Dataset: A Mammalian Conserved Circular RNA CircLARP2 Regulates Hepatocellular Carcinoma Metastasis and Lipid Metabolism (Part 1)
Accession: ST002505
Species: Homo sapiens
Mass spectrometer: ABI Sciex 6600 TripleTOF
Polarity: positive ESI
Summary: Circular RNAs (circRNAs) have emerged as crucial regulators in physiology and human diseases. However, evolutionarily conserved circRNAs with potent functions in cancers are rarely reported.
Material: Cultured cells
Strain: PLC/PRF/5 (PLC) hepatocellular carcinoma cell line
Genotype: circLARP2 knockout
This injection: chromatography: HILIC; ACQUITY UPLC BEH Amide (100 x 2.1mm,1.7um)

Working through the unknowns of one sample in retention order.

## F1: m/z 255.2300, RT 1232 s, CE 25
80.948 (100), 81.070 (39, C6H9+), 83.086 (31, C6H11+), 95.086 (43, C7H11+), 97.102 (26, C7H13+), 109.101 (33, C8H13+), 121.101 (32, C9H13+), 135.116 (50, C10H15+), 149.132 (44), 195.102 (31), 219.210 (55, C16H27+), 237.185 (51), 237.220 (26), 255.227 (28)
Assignment: Composition C16H31O2+; not identified further. (p = 1.00) The spectrum may be mixed.

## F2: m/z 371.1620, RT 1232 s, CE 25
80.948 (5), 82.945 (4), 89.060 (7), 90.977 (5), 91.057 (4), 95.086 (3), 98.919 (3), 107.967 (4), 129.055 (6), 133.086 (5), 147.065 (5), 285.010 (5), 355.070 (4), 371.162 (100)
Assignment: Fragments with one fitting formula: 133.086 C6H13O3+, 129.055 C6H9O3+, 95.086 C7H11+, 89.060 C4H9O2+. Commonly read as 133.086 (polyethylene glycol unit), 89.060 (polyethylene glycol unit), though other structures fit.

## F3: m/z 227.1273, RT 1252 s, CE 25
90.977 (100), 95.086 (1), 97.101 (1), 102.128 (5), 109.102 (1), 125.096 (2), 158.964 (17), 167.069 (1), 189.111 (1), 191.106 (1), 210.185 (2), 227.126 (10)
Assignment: Ion formula probably C12H19O4+. Possibly formed in the source. Much of the strong signal is not assigned to this ion. The spectrum may be mixed.
